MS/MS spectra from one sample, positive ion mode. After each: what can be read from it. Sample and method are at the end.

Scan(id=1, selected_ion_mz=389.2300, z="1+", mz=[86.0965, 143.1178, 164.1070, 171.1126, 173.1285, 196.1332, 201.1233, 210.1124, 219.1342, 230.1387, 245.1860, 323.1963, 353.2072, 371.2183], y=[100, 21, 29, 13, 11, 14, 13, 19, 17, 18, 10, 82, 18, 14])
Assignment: Best ion formula, uncertain: C18H33N2O7+. Eluted at 116 s.
Peak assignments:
- 86.0965: C5H12N+
- 143.1178: C7H15N2O+
- 164.1070: C10H14NO+
- 171.1126: C8H15N2O2+
- 173.1285: C8H17N2O2+
- 196.1332: C11H18NO2+
- 201.1233: C9H17N2O3+
- 210.1124: C11H16NO3+
- 219.1342: C9H19N2O4+
- 230.1387: C11H20NO4+
- 245.1860: C12H25N2O3+
- 323.1963: C17H27N2O4+
- 353.2072: C18H29N2O5+
- 371.2183: C18H31N2O6+

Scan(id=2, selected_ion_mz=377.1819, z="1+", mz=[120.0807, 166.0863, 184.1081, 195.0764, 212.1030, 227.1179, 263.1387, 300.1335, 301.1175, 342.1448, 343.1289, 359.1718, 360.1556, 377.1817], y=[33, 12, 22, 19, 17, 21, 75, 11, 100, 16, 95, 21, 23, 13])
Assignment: Tentatively Asn-Pro-Phe, NC(=O)CC(N)C(=O)N1CCCC1C(=O)NC(Cc1ccccc1)C(=O)O or a related isomer (C18H24N4O5, [M+H]+). Eluted at 111 s.
Chance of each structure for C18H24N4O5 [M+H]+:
- Asn-Pro-Phe, NC(=O)CC(N)C(=O)N1CCCC1C(=O)NC(Cc1ccccc1)C(=O)O (0.60)
- not listed (0.40)
Peak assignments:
- 120.0807: C8H10N+
- 166.0863: C9H12NO2+
- 184.1081: C8H14N3O2+
- 195.0764: C9H11N2O3+
- 212.1030: C9H14N3O3+
- 227.1179: C14H15N2O+
- 263.1387: C14H19N2O3+
- 300.1335: C16H18N3O3+
- 301.1175: C16H17N2O4+
- 342.1448: C18H20N3O4+
- 359.1718: C18H23N4O4+
- 360.1556: C18H22N3O5+
- 377.1817: C18H25N4O5+ precursor

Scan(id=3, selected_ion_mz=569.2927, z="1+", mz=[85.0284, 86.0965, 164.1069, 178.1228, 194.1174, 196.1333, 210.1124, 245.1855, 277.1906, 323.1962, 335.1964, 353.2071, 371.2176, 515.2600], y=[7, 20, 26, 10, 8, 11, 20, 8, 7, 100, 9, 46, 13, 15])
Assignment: Precursor loses 3 H2O to 515.2600. Fragments with one fitting formula: 86.0965 C5H12N+, 85.0284 C4H5O2+. Commonly read as 86.0965 (leucine or isoleucine immonium), though other structures fit. Eluted at 112 s.

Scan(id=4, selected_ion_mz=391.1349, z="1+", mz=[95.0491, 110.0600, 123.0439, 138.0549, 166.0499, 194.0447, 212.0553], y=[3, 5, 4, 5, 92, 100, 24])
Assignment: Likely DIMBOA + O-Hex, COc1ccc2c(c1)OC(OC1OC(CO)C(O)C(O)C1O)C(=O)N2O or a close isomer (C15H19NO10, [M+NH4]+). Likely class: Organooxygen compounds. Eluted at 119 s.
Chance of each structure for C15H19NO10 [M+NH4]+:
- DIMBOA + O-Hex, COc1ccc2c(c1)OC(OC1OC(CO)C(O)C(O)C1O)C(=O)N2O (0.90)
- not listed (0.10)
Peak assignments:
- 110.0600: C6H8NO+
- 138.0549: C7H8NO2+
- 166.0499: C8H8NO3+
- 194.0447: C9H8NO4+
- 212.0553: C9H10NO5+

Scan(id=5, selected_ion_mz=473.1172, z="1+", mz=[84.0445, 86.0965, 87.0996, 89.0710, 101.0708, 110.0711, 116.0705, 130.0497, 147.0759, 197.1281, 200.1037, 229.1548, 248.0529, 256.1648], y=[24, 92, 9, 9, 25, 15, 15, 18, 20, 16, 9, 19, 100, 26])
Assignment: Best ion formula, uncertain: C20H22N2NaO10+. Another ion of the same compound would help confirm this. Eluted at 113 s.
Peak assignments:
- 84.0445: C4H6NO+
- 86.0965: C5H12N+
- 89.0710: C3H9N2O+
- 101.0708: C4H9N2O+
- 116.0705: C5H10NO2+
- 130.0497: C5H8NO3+
- 147.0759: C5H11N2O3+
- 197.1281: C10H17N2O2+
- 200.1037: C11H15NNaO+
- 248.0529: C10H11NNaO5+

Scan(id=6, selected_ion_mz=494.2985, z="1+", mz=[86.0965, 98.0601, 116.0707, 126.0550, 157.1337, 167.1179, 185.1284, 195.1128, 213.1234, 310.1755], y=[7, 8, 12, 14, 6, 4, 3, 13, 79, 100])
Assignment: Fragments with one fitting formula: 116.0707 C5H10NO2+, 86.0965 C5H12N+. Eluted at 106 s.

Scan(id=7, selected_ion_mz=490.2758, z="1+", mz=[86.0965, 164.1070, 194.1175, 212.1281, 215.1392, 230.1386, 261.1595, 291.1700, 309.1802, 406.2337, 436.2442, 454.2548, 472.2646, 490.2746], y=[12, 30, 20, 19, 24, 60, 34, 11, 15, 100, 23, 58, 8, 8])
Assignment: Likely formula C22H39N3O9 ([M+H]+, ion C22H40N3O9+). Likely class: Carboxylic acids and derivatives. Eluted at 117 s.
Peak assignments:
- 86.0965: C5H12N+
- 164.1070: C10H14NO+
- 194.1175: C11H16NO2+
- 212.1281: C11H18NO3+
- 215.1392: C10H19N2O3+
- 230.1386: C11H20NO4+
- 261.1595: C15H21N2O2+
- 309.1802: C16H25N2O4+
- 406.2337: C21H32N3O5+
- 436.2442: C22H34N3O6+
- 454.2548: C22H36N3O7+
- 472.2646: C22H38N3O8+
- 490.2746: C22H40N3O9+ precursor

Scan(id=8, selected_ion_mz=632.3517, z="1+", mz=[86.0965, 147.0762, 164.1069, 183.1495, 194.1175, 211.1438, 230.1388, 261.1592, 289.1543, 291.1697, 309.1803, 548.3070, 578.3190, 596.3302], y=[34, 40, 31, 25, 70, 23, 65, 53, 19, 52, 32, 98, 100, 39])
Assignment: Best ion formula, uncertain: C28H50N5O11+. A better scan would help confirm this. Eluted at 116 s.
Peak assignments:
- 86.0965: C5H12N+
- 147.0762: C5H11N2O3+
- 164.1069: C10H14NO+
- 183.1495: C10H19N2O+
- 194.1175: C11H16NO2+
- 211.1438: C11H19N2O2+
- 261.1592: C15H21N2O2+
- 289.1543: C16H21N2O3+
- 291.1697: C16H23N2O3+
- 309.1803: C16H25N2O4+
- 578.3190: C28H44N5O8+
- 596.3302: C28H46N5O9+

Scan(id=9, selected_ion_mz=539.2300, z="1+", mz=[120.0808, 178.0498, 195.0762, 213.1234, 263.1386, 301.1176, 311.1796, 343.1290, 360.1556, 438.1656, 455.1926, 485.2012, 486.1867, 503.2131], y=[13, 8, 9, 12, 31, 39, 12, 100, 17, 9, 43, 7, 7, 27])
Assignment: Best ion formula, uncertain: C24H35N4O10+. Eluted at 108 s.
Chance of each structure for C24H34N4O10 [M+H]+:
- NC(=O)CC(NCC(=O)C(O)C(O)C(O)CO)C(=O)N1CCCC1C(=O)NC(Cc1ccccc1)C(=O)O (in silico) (0.11)
- not listed (0.89)
Peak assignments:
- 120.0808: C8H10N+
- 178.0498: C9H8NO3+
- 195.0762: C9H11N2O3+
- 213.1234: C10H17N2O3+
- 263.1386: C14H19N2O3+
- 301.1176: C16H17N2O4+
- 311.1796: C12H27N2O7+
- 343.1290: C18H19N2O5+
- 360.1556: C18H22N3O5+
- 438.1656: C23H24N3O6+
- 485.2012: C24H29N4O7+
- 486.1867: C24H28N3O8+
- 503.2131: C24H31N4O8+

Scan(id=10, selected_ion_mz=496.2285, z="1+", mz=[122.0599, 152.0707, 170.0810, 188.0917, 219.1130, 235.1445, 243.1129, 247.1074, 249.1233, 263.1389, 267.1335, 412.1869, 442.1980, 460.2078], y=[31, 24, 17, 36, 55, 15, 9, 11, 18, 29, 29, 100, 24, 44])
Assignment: Precursor loses 2 H2O to 460.2078, 3 H2O to 442.1980. Candidate ion formulas, none certain: C23H34N3O9+ (score 0.25, explains 100%). Eluted at 110 s.

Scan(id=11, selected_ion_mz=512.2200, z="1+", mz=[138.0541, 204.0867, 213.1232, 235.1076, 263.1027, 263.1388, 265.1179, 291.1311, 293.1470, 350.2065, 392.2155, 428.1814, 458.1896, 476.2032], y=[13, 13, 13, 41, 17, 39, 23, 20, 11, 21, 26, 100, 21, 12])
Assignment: Likely formula C23H33N3O10 ([M+H]+, ion C23H34N3O10+). Eluted at 112 s.
Chance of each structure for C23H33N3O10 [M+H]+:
- O=C(O)C(Cc1ccccc1)NC(=O)C1CCCN1C(=O)C(CO)NCC(=O)C(O)C(O)C(O)CO (in silico) (0.21)
- not listed (0.79)
Peak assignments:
- 138.0541: C7H8NO2+
- 204.0867: C8H14NO5+
- 213.1232: C10H17N2O3+
- 235.1076: C12H15N2O3+
- 263.1027: C13H15N2O4+
- 263.1388: C14H19N2O3+
- 265.1179: C13H17N2O4+
- 350.2065: C18H28N3O4+
- 428.1814: C22H26N3O6+
- 476.2032: C23H30N3O8+

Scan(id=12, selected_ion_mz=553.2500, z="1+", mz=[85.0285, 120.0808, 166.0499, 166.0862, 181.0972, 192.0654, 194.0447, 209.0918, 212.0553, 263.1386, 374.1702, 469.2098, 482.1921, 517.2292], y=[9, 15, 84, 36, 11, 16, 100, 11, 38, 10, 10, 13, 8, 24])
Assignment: Likely formula C25H36N4O10 ([M+H]+, ion C25H37N4O10+). A better scan would help confirm this. Eluted at 105 s.
Chance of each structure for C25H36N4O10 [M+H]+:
- NC(=O)CCC(NC(=O)C1CCCN1C(=O)C(Cc1ccccc1)NCC(=O)C(O)C(O)C(O)CO)C(=O)O (in silico) (0.12)
- not listed (0.88)
Peak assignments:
- 85.0285: C4H5O2+
- 120.0808: C8H10N+
- 166.0499: C8H8NO3+
- 166.0862: C9H12NO2+
- 181.0972: C9H13N2O2+
- 192.0654: C10H10NO3+
- 194.0447: C9H8NO4+
- 209.0918: C10H13N2O3+
- 212.0553: C9H10NO5+
- 263.1386: C14H19N2O3+
- 374.1702: C19H24N3O5+
- 482.1921: C25H28N3O7+
- 517.2292: C25H33N4O8+

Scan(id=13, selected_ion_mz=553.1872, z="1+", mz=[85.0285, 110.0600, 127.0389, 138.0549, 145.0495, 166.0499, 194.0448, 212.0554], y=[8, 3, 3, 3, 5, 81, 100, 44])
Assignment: Tentatively DIBOA dihexose, COc1ccc2c(c1)OC(OC1OC(CO)C(O)C(OC3OC(CO)C(O)C(O)C3O)C1O)C(=O)N2O or a related isomer (C21H29NO15, [M+NH4]+). Likely class: Benzoxazines. Eluted at 108 s.
Chance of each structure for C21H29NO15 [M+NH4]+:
- DIBOA dihexose, COc1ccc2c(c1)OC(OC1OC(CO)C(O)C(OC3OC(CO)C(O)C(O)C3O)C1O)C(=O)N2O (0.26)
- COc1ccc2c(c1)OC(OC1OC(CO)C(O)C(O)C1O)C(=O)N2OC1OC(CO)C(O)C(O)C1O (0.13)
- COc1ccc2c(c1)OC(OC1OC(COC3OC(CO)C(O)C(O)C3O)C(O)C(O)C1O)C(=O)N2O (in silico) (0.05)
- COc1ccc2c(c1)OC(OC1OC(CO)C(OC3OC(CO)C(O)C(O)C3O)C(O)C1O)C(=O)N2O (in silico) (0.03)
- DIMBOA + O-Hex-Hex, COc1ccc2c(c1)OC(OC1OC(CO)C(O)C(O)C1OC1OC(CO)C(O)C(O)C1O)C(=O)N2O (in silico) (0.03)
- not listed (0.50)
Peak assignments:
- 85.0285: C4H5O2+
- 145.0495: C6H9O4+
- 166.0499: C8H8NO3+
- 194.0448: C9H8NO4+
- 212.0554: C9H10NO5+

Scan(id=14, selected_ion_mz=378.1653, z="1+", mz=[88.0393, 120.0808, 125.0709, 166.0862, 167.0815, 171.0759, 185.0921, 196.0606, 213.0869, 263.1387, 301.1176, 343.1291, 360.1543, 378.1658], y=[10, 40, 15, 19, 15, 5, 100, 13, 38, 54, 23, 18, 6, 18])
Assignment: Tentatively Asp-Pro-Phe, NC(CC(=O)O)C(=O)N1CCCC1C(=O)NC(Cc1ccccc1)C(=O)O or a related isomer (C18H23N3O6, [M+H]+). Likely class: Polypeptides. Eluted at 118 s.
Chance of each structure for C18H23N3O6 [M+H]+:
- Asp-Pro-Phe, NC(CC(=O)O)C(=O)N1CCCC1C(=O)NC(Cc1ccccc1)C(=O)O (0.54)
- not listed (0.46)
Peak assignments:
- 88.0393: C3H6NO2+
- 120.0808: C8H10N+
- 125.0709: C6H9N2O+
- 166.0862: C9H12NO2+
- 167.0815: C8H11N2O2+
- 171.0759: C7H11N2O3+
- 185.0921: C8H13N2O3+
- 196.0606: C9H10NO4+
- 213.0869: C9H13N2O4+
- 263.1387: C14H19N2O3+
- 301.1176: C16H17N2O4+
- 343.1291: C18H19N2O5+
- 360.1543: C18H22N3O5+
- 378.1658: C18H24N3O6+ precursor

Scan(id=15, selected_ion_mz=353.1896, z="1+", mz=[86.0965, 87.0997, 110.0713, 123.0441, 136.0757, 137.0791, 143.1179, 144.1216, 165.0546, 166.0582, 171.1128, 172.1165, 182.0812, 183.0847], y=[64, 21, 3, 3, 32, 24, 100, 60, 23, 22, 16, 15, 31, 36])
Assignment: Best ion formula, uncertain: C17H26N3O5+. What was isolated is the M+1 isotope of that ion. Eluted at 111 s.

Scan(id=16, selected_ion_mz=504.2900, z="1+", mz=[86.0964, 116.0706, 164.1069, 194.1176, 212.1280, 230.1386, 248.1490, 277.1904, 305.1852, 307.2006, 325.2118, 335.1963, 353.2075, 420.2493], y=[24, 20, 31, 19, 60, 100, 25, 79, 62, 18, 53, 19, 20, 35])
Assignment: Best ion formula, uncertain: C23H42N3O9+. Eluted at 112 s.
Peak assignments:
- 86.0964: C5H12N+
- 116.0706: C5H10NO2+
- 164.1069: C10H14NO+
- 194.1176: C11H16NO2+
- 212.1280: C11H18NO3+
- 230.1386: C11H20NO4+
- 248.1490: C11H22NO5+
- 277.1904: C16H25N2O2+
- 307.2006: C17H27N2O3+
- 325.2118: C17H29N2O4+
- 353.2075: C18H29N2O5+
- 420.2493: C22H34N3O5+

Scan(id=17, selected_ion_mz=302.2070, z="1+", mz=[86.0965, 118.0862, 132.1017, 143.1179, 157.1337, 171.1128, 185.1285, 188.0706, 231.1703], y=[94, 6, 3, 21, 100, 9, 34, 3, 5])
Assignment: Tentatively Ala-Ile-Val, CCC(C)C(NC(=O)C(C)N)C(=O)NC(C(=O)O)C(C)C or a related isomer (C14H27N3O4, [M+H]+). Eluted at 108 s.
Chance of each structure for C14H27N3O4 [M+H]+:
- Ala-Ile-Val, CCC(C)C(NC(=O)C(C)N)C(=O)NC(C(=O)O)C(C)C (0.57)
- Ala-Leu-Val, CC(C)CC(NC(=O)C(C)N)C(=O)NC(C(=O)O)C(C)C (0.06)
- not listed (0.37)
Peak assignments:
- 86.0965: C5H12N+
- 118.0862: C5H12NO2+
- 143.1179: C7H15N2O+
- 157.1337: C8H17N2O+
- 171.1128: C8H15N2O2+
- 185.1285: C9H17N2O2+
- 231.1703: C11H23N2O3+

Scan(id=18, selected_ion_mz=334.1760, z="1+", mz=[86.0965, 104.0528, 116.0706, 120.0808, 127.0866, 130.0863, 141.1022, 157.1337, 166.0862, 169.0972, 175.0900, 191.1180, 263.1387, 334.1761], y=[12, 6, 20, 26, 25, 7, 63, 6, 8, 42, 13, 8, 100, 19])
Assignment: Likely Ala-Pro-Phe, CC(N)C(=O)N1CCCC1C(=O)NC(Cc1ccccc1)C(=O)O or a close isomer (C17H23N3O4, [M+H]+). Eluted at 116 s.
Chance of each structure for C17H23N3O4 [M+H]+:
- Ala-Pro-Phe, CC(N)C(=O)N1CCCC1C(=O)NC(Cc1ccccc1)C(=O)O (0.73)
- not listed (0.27)
Peak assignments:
- 86.0965: C5H12N+
- 116.0706: C5H10NO2+
- 120.0808: C8H10N+
- 127.0866: C6H11N2O+
- 130.0863: C6H12NO2+
- 141.1022: C7H13N2O+
- 157.1337: C8H17N2O+
- 166.0862: C9H12NO2+
- 169.0972: C8H13N2O2+
- 191.1180: C11H15N2O+
- 263.1387: C14H19N2O3+
- 334.1761: C17H24N3O4+ precursor

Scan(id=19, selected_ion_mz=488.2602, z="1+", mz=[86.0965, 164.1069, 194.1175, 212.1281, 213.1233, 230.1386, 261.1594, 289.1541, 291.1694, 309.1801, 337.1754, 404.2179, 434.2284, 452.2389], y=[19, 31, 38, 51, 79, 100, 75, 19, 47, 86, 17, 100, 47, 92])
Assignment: Likely formula C22H37N3O9 ([M+H]+, ion C22H38N3O9+). Eluted at 106 s.
Chance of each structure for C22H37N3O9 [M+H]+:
- CC(C)CC(NCC(=O)C(O)C(O)C(O)CO)C(=O)N1CCCC1C(=O)N1CCCC1C(=O)O (in silico) (0.09)
- CCC(C)C(NCC(=O)C(O)C(O)C(O)CO)C(=O)N1CCCC1C(=O)N1CCCC1C(=O)O (in silico) (0.05)
- not listed (0.86)
Peak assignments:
- 86.0965: C5H12N+
- 164.1069: C10H14NO+
- 194.1175: C11H16NO2+
- 212.1281: C11H18NO3+
- 213.1233: C10H17N2O3+
- 230.1386: C11H20NO4+
- 261.1594: C15H21N2O2+
- 291.1694: C16H23N2O3+
- 309.1801: C16H25N2O4+
- 337.1754: C17H25N2O5+
- 404.2179: C21H30N3O5+
- 434.2284: C22H32N3O6+
- 452.2389: C22H34N3O7+

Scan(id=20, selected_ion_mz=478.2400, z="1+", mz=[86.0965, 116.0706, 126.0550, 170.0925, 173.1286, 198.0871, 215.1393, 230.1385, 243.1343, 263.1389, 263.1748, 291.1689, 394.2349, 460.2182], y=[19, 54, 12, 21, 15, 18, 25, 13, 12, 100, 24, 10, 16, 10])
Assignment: Likely formula C20H35N3O10 ([M+H]+, ion C20H36N3O10+). A better scan would help confirm this. Eluted at 117 s.
Peak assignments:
- 86.0965: C5H12N+
- 116.0706: C5H10NO2+
- 126.0550: C6H8NO2+
- 170.0925: C7H12N3O2+
- 173.1286: C8H17N2O2+
- 198.0871: C8H12N3O3+
- 215.1393: C10H19N2O3+
- 230.1385: C11H20NO4+
- 243.1343: C11H19N2O4+
- 263.1748: C15H23N2O2+

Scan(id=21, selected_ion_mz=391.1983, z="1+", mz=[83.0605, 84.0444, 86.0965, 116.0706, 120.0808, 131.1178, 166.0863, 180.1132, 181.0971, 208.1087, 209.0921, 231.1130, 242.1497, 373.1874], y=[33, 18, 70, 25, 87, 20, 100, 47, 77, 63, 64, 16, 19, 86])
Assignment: Tentatively Gln-Pro-Phe, NC(=O)CCC(N)C(=O)N1CCCC1C(=O)NC(Cc1ccccc1)C(=O)O or a related isomer (C19H26N4O5, [M+H]+). Eluted at 111 s.
Chance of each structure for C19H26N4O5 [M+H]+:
- Gln-Phe-Pro, NC(=O)CCC(N)C(=O)NC(Cc1ccccc1)C(=O)N1CCCC1C(=O)O (0.11)
- Gln-Pro-Phe, NC(=O)CCC(N)C(=O)N1CCCC1C(=O)NC(Cc1ccccc1)C(=O)O (0.06)
- not listed (0.83)
Peak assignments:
- 83.0605: C4H7N2+
- 84.0444: C4H6NO+
- 86.0965: C5H12N+
- 116.0706: C5H10NO2+
- 120.0808: C8H10N+
- 131.1178: C6H15N2O+
- 166.0863: C9H12NO2+
- 180.1132: C9H14N3O+
- 181.0971: C9H13N2O2+
- 208.1087: C10H14N3O2+
- 209.0921: C10H13N2O3+
- 231.1130: C13H15N2O2+
- 242.1497: C11H20N3O3+
- 373.1874: C19H25N4O4+

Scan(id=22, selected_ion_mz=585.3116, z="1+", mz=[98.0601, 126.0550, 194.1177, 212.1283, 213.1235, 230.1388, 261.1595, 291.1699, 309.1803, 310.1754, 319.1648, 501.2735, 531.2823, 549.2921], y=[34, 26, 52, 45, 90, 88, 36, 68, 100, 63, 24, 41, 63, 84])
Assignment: Likely formula C27H44N4O10 ([M+H]+, ion C27H45N4O10+). Eluted at 111 s.
Chance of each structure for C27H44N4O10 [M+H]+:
- CC(C)CC(NCC(=O)C(O)C(O)C(O)CO)C(=O)N1CCCC1C(=O)N1CCCC1C(=O)N1CCCC1C(=O)O (in silico) (0.11)
- CCC(C)C(NCC(=O)C(O)C(O)C(O)CO)C(=O)N1CCCC1C(=O)N1CCCC1C(=O)N1CCCC1C(=O)O (in silico) (0.03)
- not listed (0.86)
Peak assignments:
- 98.0601: C5H8NO+
- 126.0550: C6H8NO2+
- 194.1177: C11H16NO2+
- 212.1283: C11H18NO3+
- 213.1235: C10H17N2O3+
- 230.1388: C11H20NO4+
- 261.1595: C15H21N2O2+
- 291.1699: C16H23N2O3+
- 309.1803: C16H25N2O4+
- 310.1754: C15H24N3O4+
- 319.1648: C17H23N2O4+
- 501.2735: C26H37N4O6+
- 531.2823: C27H39N4O7+
- 549.2921: C27H41N4O8+

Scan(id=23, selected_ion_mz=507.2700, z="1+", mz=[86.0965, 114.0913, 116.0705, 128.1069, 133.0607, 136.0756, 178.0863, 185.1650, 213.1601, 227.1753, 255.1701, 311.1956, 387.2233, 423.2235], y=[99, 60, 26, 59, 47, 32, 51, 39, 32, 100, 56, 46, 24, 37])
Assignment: Fragments with one fitting formula: 116.0705 C5H10NO2+, 86.0965 C5H12N+. Commonly read as 86.0965 (leucine or isoleucine immonium), though other structures fit. Candidate ion formulas, none certain: C26H39N2O8+ (score 0.14, explains 96%). Eluted at 113 s.

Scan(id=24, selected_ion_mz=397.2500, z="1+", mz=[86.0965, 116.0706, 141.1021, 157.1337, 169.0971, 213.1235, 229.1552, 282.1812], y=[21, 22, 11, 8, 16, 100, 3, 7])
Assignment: Fragments with one fitting formula: 116.0706 C5H10NO2+, 86.0965 C5H12N+. Commonly read as 86.0965 (leucine or isoleucine immonium), though other structures fit. Candidate ion formulas, none certain: C24H33N2O3+ (score 0.27, explains 93%); C21H37N2O3S+ (score 0.08, explains 93%). Eluted at 115 s.

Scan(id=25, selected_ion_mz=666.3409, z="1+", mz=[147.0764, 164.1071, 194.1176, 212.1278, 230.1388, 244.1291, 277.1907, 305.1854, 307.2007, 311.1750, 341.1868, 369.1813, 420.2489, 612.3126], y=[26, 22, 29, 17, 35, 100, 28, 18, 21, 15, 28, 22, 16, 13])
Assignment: Precursor loses 3 H2O to 612.3126. Eluted at 114 s.

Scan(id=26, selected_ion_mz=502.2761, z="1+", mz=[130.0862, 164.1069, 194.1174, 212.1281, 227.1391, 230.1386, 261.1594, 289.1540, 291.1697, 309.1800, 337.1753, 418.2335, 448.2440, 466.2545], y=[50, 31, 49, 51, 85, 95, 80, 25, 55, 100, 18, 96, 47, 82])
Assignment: Best ion formula, uncertain: C23H40N3O9+. Eluted at 117 s.
Peak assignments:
- 130.0862: C6H12NO2+
- 164.1069: C10H14NO+
- 194.1174: C11H16NO2+
- 212.1281: C11H18NO3+
- 227.1391: C11H19N2O3+
- 230.1386: C11H20NO4+
- 261.1594: C15H21N2O2+
- 291.1697: C16H23N2O3+
- 309.1800: C16H25N2O4+
- 337.1753: C17H25N2O5+
- 418.2335: C22H32N3O5+
- 448.2440: C23H34N3O6+
- 466.2545: C23H36N3O7+

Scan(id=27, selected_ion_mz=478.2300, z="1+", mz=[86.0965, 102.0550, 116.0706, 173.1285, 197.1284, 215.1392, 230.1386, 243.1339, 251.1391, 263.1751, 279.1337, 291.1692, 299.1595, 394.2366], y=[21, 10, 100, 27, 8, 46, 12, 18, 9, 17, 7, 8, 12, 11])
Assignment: Fragments with one fitting formula: 116.0706 C5H10NO2+, 102.0550 C4H8NO2+, 86.0965 C5H12N+. Commonly read as 86.0965 (leucine or isoleucine immonium), though other structures fit. Eluted at 115 s.

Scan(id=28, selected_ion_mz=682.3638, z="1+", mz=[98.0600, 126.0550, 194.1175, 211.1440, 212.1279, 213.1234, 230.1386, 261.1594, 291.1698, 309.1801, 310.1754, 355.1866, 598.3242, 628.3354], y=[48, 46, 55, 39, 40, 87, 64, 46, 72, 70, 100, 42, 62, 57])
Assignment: Precursor loses 3 H2O to 628.3354. Eluted at 118 s.

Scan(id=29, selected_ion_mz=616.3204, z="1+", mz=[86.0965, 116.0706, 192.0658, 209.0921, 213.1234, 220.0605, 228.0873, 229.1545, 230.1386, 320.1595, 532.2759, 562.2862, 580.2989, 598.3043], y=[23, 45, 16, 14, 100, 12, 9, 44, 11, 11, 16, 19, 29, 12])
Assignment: Precursor loses 2 H2O to 580.2989, 3 H2O to 562.2862. Fragments with one fitting formula: 116.0706 C5H10NO2+, 86.0965 C5H12N+. Commonly read as 86.0965 (leucine or isoleucine immonium), though other structures fit. Eluted at 107 s.

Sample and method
Species: Zea mays, Bacillus subtilis
Instrument: Q-Exactive
Preparation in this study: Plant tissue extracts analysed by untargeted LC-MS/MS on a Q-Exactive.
Time: time point T2
Material: seed
Study: Corn Time Laps II
Keywords: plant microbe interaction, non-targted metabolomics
